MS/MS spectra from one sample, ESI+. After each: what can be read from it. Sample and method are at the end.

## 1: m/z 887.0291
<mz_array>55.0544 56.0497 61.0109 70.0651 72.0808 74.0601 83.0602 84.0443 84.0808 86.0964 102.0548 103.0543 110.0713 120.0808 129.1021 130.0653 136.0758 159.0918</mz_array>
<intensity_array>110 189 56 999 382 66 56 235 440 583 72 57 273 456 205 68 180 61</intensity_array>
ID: Fragments with one fitting formula: 159.0918 C10H11N2+, 136.0758 C8H10NO+, 130.0653 C9H8N+, 110.0713 C5H8N3+, 103.0543 C8H7+, 102.0548 C4H8NO2+, 86.0964 C5H12N+, 84.0808 C5H10N+, 84.0443 C4H6NO+, 83.0602 C4H7N2+, 74.0601 C3H8NO+, 72.0808 C4H10N+, 70.0651 C4H8N+, 56.0497 C3H6N+, 55.0544 C4H7+. Commonly read as 136.0758 (tyrosine immonium), 110.0713 (histidine immonium), 86.0964 (leucine or isoleucine immonium), though other structures fit. Retention time: 5.1 min.

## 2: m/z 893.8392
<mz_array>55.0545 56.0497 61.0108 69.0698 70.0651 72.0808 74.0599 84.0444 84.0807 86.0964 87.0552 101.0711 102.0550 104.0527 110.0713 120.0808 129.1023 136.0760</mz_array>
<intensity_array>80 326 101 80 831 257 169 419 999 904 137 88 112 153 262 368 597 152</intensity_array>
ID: Fragments with one fitting formula: 136.0760 C8H10NO+, 110.0713 C5H8N3+, 102.0550 C4H8NO2+, 101.0711 C4H9N2O+, 87.0552 C3H7N2O+, 86.0964 C5H12N+, 84.0807 C5H10N+, 84.0444 C4H6NO+, 74.0599 C3H8NO+, 72.0808 C4H10N+, 70.0651 C4H8N+, 69.0698 C5H9+, 56.0497 C3H6N+, 55.0545 C4H7+. Commonly read as 136.0760 (tyrosine immonium), 110.0713 (histidine immonium), 86.0964 (leucine or isoleucine immonium), though other structures fit. Retention time: 5.1 min.

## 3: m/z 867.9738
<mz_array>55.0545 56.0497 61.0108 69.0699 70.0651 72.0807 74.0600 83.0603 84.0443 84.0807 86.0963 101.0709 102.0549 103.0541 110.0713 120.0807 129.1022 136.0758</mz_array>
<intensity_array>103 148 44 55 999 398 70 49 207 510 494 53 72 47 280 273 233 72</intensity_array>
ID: Fragments with one fitting formula: 136.0758 C8H10NO+, 110.0713 C5H8N3+, 102.0549 C4H8NO2+, 101.0709 C4H9N2O+, 86.0963 C5H12N+, 84.0807 C5H10N+, 84.0443 C4H6NO+, 74.0600 C3H8NO+, 72.0807 C4H10N+, 70.0651 C4H8N+, 69.0699 C5H9+, 56.0497 C3H6N+, 55.0545 C4H7+. Commonly read as 110.0713 (histidine immonium), 86.0963 (leucine or isoleucine immonium), 84.0807 (lysine or pipecolate immonium), though other structures fit. Retention time: 5.1 min.

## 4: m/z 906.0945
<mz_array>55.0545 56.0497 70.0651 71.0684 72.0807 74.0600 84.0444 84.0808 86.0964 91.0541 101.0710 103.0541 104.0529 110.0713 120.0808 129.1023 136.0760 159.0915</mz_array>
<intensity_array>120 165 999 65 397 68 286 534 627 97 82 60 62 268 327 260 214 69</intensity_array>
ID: Fragments with one fitting formula: 159.0915 C10H11N2+, 136.0760 C8H10NO+, 110.0713 C5H8N3+, 103.0541 C8H7+, 101.0710 C4H9N2O+, 91.0541 C7H7+, 86.0964 C5H12N+, 84.0808 C5H10N+, 84.0444 C4H6NO+, 74.0600 C3H8NO+, 72.0807 C4H10N+, 70.0651 C4H8N+, 56.0497 C3H6N+, 55.0545 C4H7+. Commonly read as 136.0760 (tyrosine immonium), 110.0713 (histidine immonium), 86.0964 (leucine or isoleucine immonium), though other structures fit. Retention time: 5.1 min.

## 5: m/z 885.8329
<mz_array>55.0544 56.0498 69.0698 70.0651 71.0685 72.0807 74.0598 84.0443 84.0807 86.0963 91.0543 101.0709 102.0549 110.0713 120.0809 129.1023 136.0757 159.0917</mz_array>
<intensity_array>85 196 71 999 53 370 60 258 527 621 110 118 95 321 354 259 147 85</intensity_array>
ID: Fragments with one fitting formula: 159.0917 C10H11N2+, 136.0757 C8H10NO+, 110.0713 C5H8N3+, 102.0549 C4H8NO2+, 101.0709 C4H9N2O+, 91.0543 C7H7+, 86.0963 C5H12N+, 84.0807 C5H10N+, 84.0443 C4H6NO+, 74.0598 C3H8NO+, 72.0807 C4H10N+, 70.0651 C4H8N+, 69.0698 C5H9+, 56.0498 C3H6N+, 55.0544 C4H7+. Commonly read as 110.0713 (histidine immonium), 86.0963 (leucine or isoleucine immonium), 84.0807 (lysine or pipecolate immonium), though other structures fit. Retention time: 5.1 min.

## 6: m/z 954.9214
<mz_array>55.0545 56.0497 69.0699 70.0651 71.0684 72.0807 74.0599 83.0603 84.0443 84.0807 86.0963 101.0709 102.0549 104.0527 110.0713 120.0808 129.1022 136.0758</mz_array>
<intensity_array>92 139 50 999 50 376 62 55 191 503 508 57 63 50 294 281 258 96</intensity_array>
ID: Fragments with one fitting formula: 136.0758 C8H10NO+, 110.0713 C5H8N3+, 102.0549 C4H8NO2+, 101.0709 C4H9N2O+, 86.0963 C5H12N+, 84.0807 C5H10N+, 84.0443 C4H6NO+, 83.0603 C4H7N2+, 74.0599 C3H8NO+, 72.0807 C4H10N+, 70.0651 C4H8N+, 69.0699 C5H9+, 56.0497 C3H6N+, 55.0545 C4H7+. Commonly read as 110.0713 (histidine immonium), 86.0963 (leucine or isoleucine immonium), 84.0807 (lysine or pipecolate immonium), though other structures fit. Retention time: 5.1 min.

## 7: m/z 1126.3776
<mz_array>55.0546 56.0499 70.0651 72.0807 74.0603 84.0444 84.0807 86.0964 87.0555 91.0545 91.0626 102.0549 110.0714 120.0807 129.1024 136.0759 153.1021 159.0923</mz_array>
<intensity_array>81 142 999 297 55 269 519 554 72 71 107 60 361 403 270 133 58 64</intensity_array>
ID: Fragments with one fitting formula: 159.0923 C10H11N2+, 153.1021 C8H13N2O+, 136.0759 C8H10NO+, 110.0714 C5H8N3+, 102.0549 C4H8NO2+, 91.0545 C7H7+, 87.0555 C3H7N2O+, 86.0964 C5H12N+, 84.0807 C5H10N+, 84.0444 C4H6NO+, 74.0603 C3H8NO+, 72.0807 C4H10N+, 70.0651 C4H8N+, 56.0499 C3H6N+, 55.0546 C4H7+. Commonly read as 110.0714 (histidine immonium), 86.0964 (leucine or isoleucine immonium), 84.0807 (lysine or pipecolate immonium), though other structures fit. Retention time: 5.1 min.

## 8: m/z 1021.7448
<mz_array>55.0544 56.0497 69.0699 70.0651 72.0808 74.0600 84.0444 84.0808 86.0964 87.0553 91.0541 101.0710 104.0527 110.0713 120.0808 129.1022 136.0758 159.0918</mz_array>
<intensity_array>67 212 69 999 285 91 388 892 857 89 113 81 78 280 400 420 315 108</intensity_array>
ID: Fragments with one fitting formula: 159.0918 C10H11N2+, 136.0758 C8H10NO+, 110.0713 C5H8N3+, 101.0710 C4H9N2O+, 91.0541 C7H7+, 87.0553 C3H7N2O+, 86.0964 C5H12N+, 84.0808 C5H10N+, 84.0444 C4H6NO+, 74.0600 C3H8NO+, 72.0808 C4H10N+, 70.0651 C4H8N+, 69.0699 C5H9+, 56.0497 C3H6N+, 55.0544 C4H7+. Commonly read as 136.0758 (tyrosine immonium), 110.0713 (histidine immonium), 86.0964 (leucine or isoleucine immonium), though other structures fit. Retention time: 5.1 min.

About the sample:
Organism or sample type: Mus musculus
Instrument: Q Exactive
Study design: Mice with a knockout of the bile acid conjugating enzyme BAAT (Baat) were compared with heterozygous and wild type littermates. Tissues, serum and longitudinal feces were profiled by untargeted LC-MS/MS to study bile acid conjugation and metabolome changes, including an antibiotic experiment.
This injection: extract: 70% methanol; material: liver
Data set: BAAT knockout mouse metabolome
Tags: Mouse, bile acid, BAAT
Repository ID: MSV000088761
